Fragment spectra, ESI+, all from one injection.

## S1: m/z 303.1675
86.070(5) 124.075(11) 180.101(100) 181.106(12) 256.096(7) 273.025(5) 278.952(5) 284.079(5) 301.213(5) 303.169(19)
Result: Tentative composition C15H24N2NaO3+. Estimated probability 0.66. Eluted at 198 s.
Assigned peaks: 124.075 C7H10NO+ (loss of C8H14NNaO2); 180.101 C10H14NO2+ (loss of C5H10NNaO); 303.169 precursor

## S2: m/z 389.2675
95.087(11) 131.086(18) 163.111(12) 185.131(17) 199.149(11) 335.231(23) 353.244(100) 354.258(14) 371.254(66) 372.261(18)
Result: C24H37O4+; most likely C24H36O4 as [M+H]+. No structure assigned. Likely class: Steroids and steroid derivatives. This scan alone may not settle the call. Estimated probability 0.79. Eluted at 231 s.
Ranked candidates: 3,12-Diketocholanic acid, CC(CCC(=O)O)C1CCC2C3CCC4CC(=O)CCC4(C)C3CC(=O)C12C as [M+H]+ 22%; 3beta-Hydroxy-11-oxo-5beta-chol-8-en-24-oic Acid, CC(CCC(=O)O)C1CCC2C3=C(C(=O)CC21C)C1(C)CCC(O)CC1CC3 as [M+H]+ 8%; 3alpha-Hydroxy-15-oxo-5beta-chol-8-en-24-oic Acid, CC(CCC(=O)O)C1CC(=O)C2C3=C(CCC21C)C1(C)CCC(O)CC1CC3 as [M+H]+ 6%; 7-Ketodeoxycholic acid, CC(CCC(=O)O)C1CCC2C3C(=O)CC4CC(O)CCC4(C)C3CC(O)C12C as [M+H-H2O]+ 3%; 7alpha-hydroxy-3-oxochol-4-en-24-oate, CC(CCC(=O)O)C1CCC2C3C(O)CC4=CC(=O)CCC4(C)C3CCC12C as [M+H]+ 3%; something else 58%
Assigned peaks: 131.086 C10H11+; 163.111 C11H15O+; 199.149 C15H19+ (loss of C9H18O4); 353.244 C24H33O2+ (loss of 2 H2O)

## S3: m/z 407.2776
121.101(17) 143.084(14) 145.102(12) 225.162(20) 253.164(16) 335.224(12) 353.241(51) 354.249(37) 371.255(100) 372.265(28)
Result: Tentative composition C24H39O5+. Estimated probability 0.80. Eluted at 232 s.
Assigned peaks: 121.101 C9H13+; 143.084 C11H11+; 145.102 C11H13+; 371.255 C24H35O3+ (loss of 2 H2O)

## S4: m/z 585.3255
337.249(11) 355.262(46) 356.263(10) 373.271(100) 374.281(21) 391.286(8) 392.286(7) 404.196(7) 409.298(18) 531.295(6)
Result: Tentatively Cholic acid glucuronide, CC(CCC(=O)O)C1CCC2C3C(O)CC4CC(OC5OC(C(=O)O)C(O)C(O)C5O)CCC4(C)C3CC(O)C12C or a related isomer (C30H48O11, [M+H]+). Likely class: Steroids and steroid derivatives. Estimated probability 0.59. Eluted at 238 s.
Assigned peaks: 355.262 C24H35O2+; 373.271 C24H37O3+; 391.286 C24H39O4+ (loss of C6H10O7); 531.295 C30H43O8+ (loss of 3 H2O)

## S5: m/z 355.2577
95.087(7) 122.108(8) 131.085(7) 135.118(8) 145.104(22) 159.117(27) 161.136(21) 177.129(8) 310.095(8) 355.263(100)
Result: Fragments with one fitting formula: 135.118 C10H15+. Eluted at 240 s.

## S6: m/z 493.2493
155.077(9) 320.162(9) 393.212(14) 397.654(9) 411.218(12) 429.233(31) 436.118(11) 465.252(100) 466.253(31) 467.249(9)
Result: Neutral losses: CO to 465.252, CH2O2 + H2O to 429.233. Eluted at 241 s.

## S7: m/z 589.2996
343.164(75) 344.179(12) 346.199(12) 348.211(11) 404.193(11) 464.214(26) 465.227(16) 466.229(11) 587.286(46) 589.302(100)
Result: Tentative composition C33H41N4O6+. Estimated probability 0.59. Eluted at 242 s.
Ranked candidates for C33H40N4O6 [M+H]+: C=CC1=C(C)C(CC2=NC(=Cc3[nH]c(CC4NC(=O)C(C)=C4CC)c(C)c3CCC(=O)O)C(CCC(=O)O)=C2C)NC1=O 47%; something else 53%
Assigned peaks: 343.164 C19H23N2O4+; 344.179 C15H26N3O6+; 346.199 C20H28NO4+; 348.211 C15H30N3O6+; 464.214 C26H30N3O5+ (loss of C7H11NO); 465.227 C28H33O6+ (loss of C5H8N4); 589.302 precursor

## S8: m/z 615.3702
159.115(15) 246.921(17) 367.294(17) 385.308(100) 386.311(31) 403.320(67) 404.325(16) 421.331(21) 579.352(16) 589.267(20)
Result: Tentative composition C32H55O11+. Likely class: Steroids and steroid derivatives. Estimated probability 0.59. Eluted at 246 s.
Assigned peaks: 159.115 C12H15+; 385.308 C26H41O2+; 403.320 C26H43O3+; 421.331 C26H45O4+ (loss of C6H10O7); 579.352 C32H51O9+ (loss of 2 H2O)

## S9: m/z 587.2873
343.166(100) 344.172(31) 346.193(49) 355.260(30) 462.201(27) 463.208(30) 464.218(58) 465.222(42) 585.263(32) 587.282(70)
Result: C33H39N4O6+; most likely C33H38N4O6 as [M+H]+. No structure assigned. Estimated probability 0.70. Eluted at 249 s.
Ranked candidates for C33H38N4O6 [M+H]+: C=CC1=C(C)C(Cc2[nH]c(C=c3[nH]c(=CC4=NC(=O)C(C)C4=CC)c(C)c3CCC(=O)O)c(CCC(=O)O)c2C)NC1=O 16%; Phycourobilin, C=CC1=C(C)C(CC2=NC(=Cc3[nH]c(CC4NC(=O)C(C)=C4C=C)c(C)c3CCC(=O)O)C(CCC(=O)O)=C2C)NC1=O 9%; something else 75%
Assigned peaks: 346.193 C22H24N3O+; 462.201 C26H28N3O5+ (loss of C7H11NO); 463.208 C28H31O6+ (loss of C5H8N4); 587.282 precursor

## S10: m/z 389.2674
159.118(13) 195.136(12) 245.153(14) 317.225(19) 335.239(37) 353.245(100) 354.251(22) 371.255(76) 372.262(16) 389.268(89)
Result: Composition C24H37O4+; not identified further. Likely class: Steroids and steroid derivatives. This scan alone may not settle the call. Estimated probability 0.98. Eluted at 254 s.
Ranked candidates: 3,12-Diketocholanic acid, CC(CCC(=O)O)C1CCC2C3CCC4CC(=O)CCC4(C)C3CC(=O)C12C as [M+H]+ 16%; 7-Ketodeoxycholic acid, CC(CCC(=O)O)C1CCC2C3C(=O)CC4CC(O)CCC4(C)C3CC(O)C12C as [M+H-H2O]+ 5%; something else 79%
Assigned peaks: 245.153 C16H21O2+ (loss of C8H16O2); 317.225 C24H29+ (loss of H8O4); 353.245 C24H33O2+ (loss of 2 H2O); 371.255 C24H35O3+ (loss of H2O); 389.268 precursor

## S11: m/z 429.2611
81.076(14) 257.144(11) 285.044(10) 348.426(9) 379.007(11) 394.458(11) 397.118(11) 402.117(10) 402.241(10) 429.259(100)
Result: Tentative composition C24H38NaO5+. This scan alone may not settle the call. Eluted at 254 s.

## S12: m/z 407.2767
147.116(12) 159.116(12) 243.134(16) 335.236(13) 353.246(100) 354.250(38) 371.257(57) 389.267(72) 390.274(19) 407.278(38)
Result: [M+H]+ of C24H38O5; best candidate, uncertain: 3-alpha-7-beta-12-keto, CC(CCC(=O)O)C1CCC2C3C(O)CC4CC(O)CCC4(C)C3CC(=O)C12C. Likely class: Steroids and steroid derivatives. Estimated probability 0.54. Eluted at 256 s.
Ranked candidates for C24H38O5 [M+H]+: 3-alpha-7-beta-12-keto, CC(CCC(=O)O)C1CCC2C3C(O)CC4CC(O)CCC4(C)C3CC(=O)C12C 54%; 3alpha,12beta-Dihydroxy-11-oxo-5beta-cholan-24-oic Acid, CC(CCC(=O)O)C1CCC2C3CCC4CC(O)CCC4(C)C3C(=O)C(O)C12C 5%; CC(CCC(=O)O)C1CC(=O)C2C3CCC4CC(O)CCC4(C)C3CC(O)C12C 4%; something else 37%
Assigned peaks: 147.116 C11H15+; 159.116 C12H15+; 335.236 C24H31O+ (loss of H8O4); 353.246 C24H33O2+ (loss of 3 H2O); 371.257 C24H35O3+ (loss of 2 H2O); 389.267 C24H37O4+ (loss of H2O); 407.278 precursor

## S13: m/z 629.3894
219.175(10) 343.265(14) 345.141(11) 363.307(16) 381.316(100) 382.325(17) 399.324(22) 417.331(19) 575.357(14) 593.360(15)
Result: Tentative composition C33H57O11+. This scan alone may not settle the call. Eluted at 259 s.

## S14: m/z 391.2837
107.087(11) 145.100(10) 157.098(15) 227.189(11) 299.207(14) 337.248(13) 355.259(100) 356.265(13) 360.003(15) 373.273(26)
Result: Composition C24H39O4+; not identified further. Eluted at 260 s.

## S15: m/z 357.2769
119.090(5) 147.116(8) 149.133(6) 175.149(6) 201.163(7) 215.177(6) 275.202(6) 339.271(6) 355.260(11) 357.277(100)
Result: Tentative composition C24H37O2+. Possibly formed in the source. Eluted at 261 s.

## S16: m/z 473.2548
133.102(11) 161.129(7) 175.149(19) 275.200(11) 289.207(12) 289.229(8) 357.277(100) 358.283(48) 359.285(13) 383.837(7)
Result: Composition C24H41O7S+; not identified further. Some main peaks are unassigned, so the spectrum may be mixed. Eluted at 262 s.

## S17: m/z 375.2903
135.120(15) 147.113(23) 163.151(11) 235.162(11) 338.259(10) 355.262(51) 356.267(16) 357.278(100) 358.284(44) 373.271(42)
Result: Composition C24H39O3+; not identified further. Eluted at 264 s.

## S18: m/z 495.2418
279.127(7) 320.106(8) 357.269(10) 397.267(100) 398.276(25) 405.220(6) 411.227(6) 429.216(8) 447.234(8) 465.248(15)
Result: C24H40NaO7S+; most likely C24H40O7S as [M+Na]+. No structure assigned. This scan alone may not settle the call. Estimated probability 0.74. Eluted at 265 s.
Ranked candidates for C24H40O7S [M+Na]+: CC(CCC(=O)O)C1CCC2C3CCC4CC(OS(=O)(=O)O)CCC4(C)C3CC(O)C12C 18%; Chenodeoxycholic acid sulfate, CC(CCC(=O)O)C1CCC2C3C(OS(=O)(=O)O)CC4CC(O)CCC4(C)C3CCC12C 4%; deoxycholic acid 12-sulfate, CC(CCC(=O)O)C1CCC2C3CCC4CC(O)CCC4(C)C3CC(OS(=O)(=O)O)C12C 4%; something else 74%
Assigned peaks: 279.127 C12H23O5S+; 397.267 C24H38NaO3+ (loss of H2O4S); 447.234 C23H36NaO7+ (loss of CH4S)

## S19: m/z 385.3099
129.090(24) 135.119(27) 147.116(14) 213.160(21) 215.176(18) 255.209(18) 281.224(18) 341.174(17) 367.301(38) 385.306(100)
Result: Tentative composition C26H41O2+. Eluted at 267 s.

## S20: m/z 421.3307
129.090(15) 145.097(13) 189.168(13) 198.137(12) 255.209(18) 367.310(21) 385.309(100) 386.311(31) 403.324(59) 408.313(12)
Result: Composition C26H45O4+; not identified further. Eluted at 267 s.

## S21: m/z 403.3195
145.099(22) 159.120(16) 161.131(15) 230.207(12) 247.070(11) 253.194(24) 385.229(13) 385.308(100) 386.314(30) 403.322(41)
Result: Tentative composition C26H43O3+. Eluted at 268 s.

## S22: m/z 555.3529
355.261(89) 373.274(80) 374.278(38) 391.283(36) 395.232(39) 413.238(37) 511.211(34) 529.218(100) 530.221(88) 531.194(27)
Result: Tentative composition C30H51O9+. This scan alone may not settle the call. Some main peaks are unassigned, so the spectrum may be mixed. Eluted at 269 s.

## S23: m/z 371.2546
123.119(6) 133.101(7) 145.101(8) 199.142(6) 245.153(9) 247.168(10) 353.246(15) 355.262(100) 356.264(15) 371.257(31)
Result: Tentative composition C19H35N2O5+. This scan alone may not settle the call. Eluted at 271 s.

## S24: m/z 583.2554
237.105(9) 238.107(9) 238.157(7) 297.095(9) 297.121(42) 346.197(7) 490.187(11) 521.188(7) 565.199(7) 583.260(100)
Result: Unassigned. Eluted at 278 s.

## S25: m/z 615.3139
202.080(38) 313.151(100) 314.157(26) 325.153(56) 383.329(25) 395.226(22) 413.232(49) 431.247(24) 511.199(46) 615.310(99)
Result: Tentative composition C33H44N4NaO6+. This scan alone may not settle the call. Estimated probability 0.73. Eluted at 279 s.
Ranked candidates for C33H44N4O6 [M+Na]+: Urobilinogen, CCC1=C(C)C(Cc2[nH]c(Cc3[nH]c(CC4NC(=O)C(C)=C4CC)c(C)c3CCC(=O)O)c(CCC(=O)O)c2C)NC1=O 29%; something else 71%

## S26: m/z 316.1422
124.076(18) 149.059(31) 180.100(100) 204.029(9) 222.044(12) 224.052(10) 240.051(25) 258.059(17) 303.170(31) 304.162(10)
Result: Fragments with one fitting formula: 124.076 C7H10NO+. Eluted at 280 s.

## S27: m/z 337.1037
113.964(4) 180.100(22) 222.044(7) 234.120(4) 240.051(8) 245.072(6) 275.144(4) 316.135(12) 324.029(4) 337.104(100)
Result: Composition C18H18NaO5+; not identified further. This ion alone may not settle the call. Eluted at 284 s.

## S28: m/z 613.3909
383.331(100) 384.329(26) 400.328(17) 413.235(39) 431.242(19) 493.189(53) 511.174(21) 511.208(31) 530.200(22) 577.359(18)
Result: Tentative composition C33H57O10+. This scan alone may not settle the call. Some main peaks are unassigned, so the spectrum may be mixed. Eluted at 287 s.

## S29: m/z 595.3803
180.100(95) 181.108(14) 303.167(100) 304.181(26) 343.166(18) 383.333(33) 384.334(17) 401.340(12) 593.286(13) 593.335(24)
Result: Composition C33H55O9+; not identified further. This scan alone may not settle the call. Some main peaks are unassigned, so the spectrum may be mixed. Eluted at 290 s.

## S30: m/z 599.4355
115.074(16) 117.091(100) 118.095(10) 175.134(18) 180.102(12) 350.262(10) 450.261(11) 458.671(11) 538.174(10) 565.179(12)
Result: Tentatively CC(O)COC(C)COC(C)COC(C)COC(C)COCC(C)OCC(C)OCC(C)OCC(C)OCC(C)O or a related isomer (C30H62O11, [M+H]+). Eluted at 290 s.

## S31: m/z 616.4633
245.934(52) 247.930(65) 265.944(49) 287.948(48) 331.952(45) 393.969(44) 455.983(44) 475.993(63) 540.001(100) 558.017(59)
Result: Tentative composition C30H66NO11+. This scan alone may not settle the call. Some main peaks are unassigned, so the spectrum may be mixed. Eluted at 292 s.

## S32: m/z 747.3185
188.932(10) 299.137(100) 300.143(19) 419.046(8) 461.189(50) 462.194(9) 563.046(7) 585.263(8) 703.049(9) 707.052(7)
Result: Tentative composition C39H47N4O11+. This scan alone may not settle the call. Estimated probability 0.67. Eluted at 293 s.
Ranked candidates for C39H46N4O11 [M+H]+: C=CC1=C(C)C(=Cc2[nH]c(Cc3[nH]c(C=C4NC(=O)C(C)=C4C=C)c(C)c3CCC(=O)OCC3OC(O)C(O)C(O)C3O)c(CCC(=O)O)c2C)NC1=O 25%; C=CC1=C(C)C(=Cc2[nH]c(Cc3[nH]c(C=C4NC(=O)C(C)=C4C=C)c(C)c3CCC(=O)O)c(CCC(=O)OC3OC(CO)C(O)C(O)C3O)c2C)NC1=O 5%; something else 70%
Assigned peaks: 299.137 C17H19N2O3+; 419.046 C16H11N4O10+

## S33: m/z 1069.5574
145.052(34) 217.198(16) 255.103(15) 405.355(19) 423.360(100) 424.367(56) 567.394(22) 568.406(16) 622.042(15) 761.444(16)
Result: Likely Soyasaponin bg, CC1=C(O)C(=O)CC(OC2CC(C)(C)CC3C4=CCC5C6(C)CCC(OC7OC(C(=O)O)C(O)C(O)C7OC7OC(CO)C(O)C(O)C7OC7OC(C)C(O)C(O)C7O)C(C)(CO)C6CCC5(C)C4(C)CCC23C)O1 or a close isomer (C54H84O21, [M+H]+). Likely class: Prenol lipids. Estimated probability 0.85. Eluted at 294 s.
Ranked candidates for C54H84O21 [M+H]+: Soyasaponin bg, CC1=C(O)C(=O)CC(OC2CC(C)(C)CC3C4=CCC5C6(C)CCC(OC7OC(C(=O)O)C(O)C(O)C7OC7OC(CO)C(O)C(O)C7OC7OC(C)C(O)C(O)C7O)C(C)(CO)C6CCC5(C)C4(C)CCC23C)O1 85%; something else 15%
Assigned peaks: 405.355 C23H49O5+; 423.360 C30H47O+; 761.444 C42H65O12+

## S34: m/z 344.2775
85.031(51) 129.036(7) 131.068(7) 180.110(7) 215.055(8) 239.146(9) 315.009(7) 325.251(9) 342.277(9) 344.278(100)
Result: Composition C19H38NO4+; not identified further. This scan alone may not settle the call. Eluted at 297 s.

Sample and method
Organism or sample type: Homo sapiens
Mass spectrometer: impact
Time: day 0
Method: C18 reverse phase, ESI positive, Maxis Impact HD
Clinical group: healthy
Extract: ethanol-water (9:1)
Material: feces
Title: Malawi Legume Study
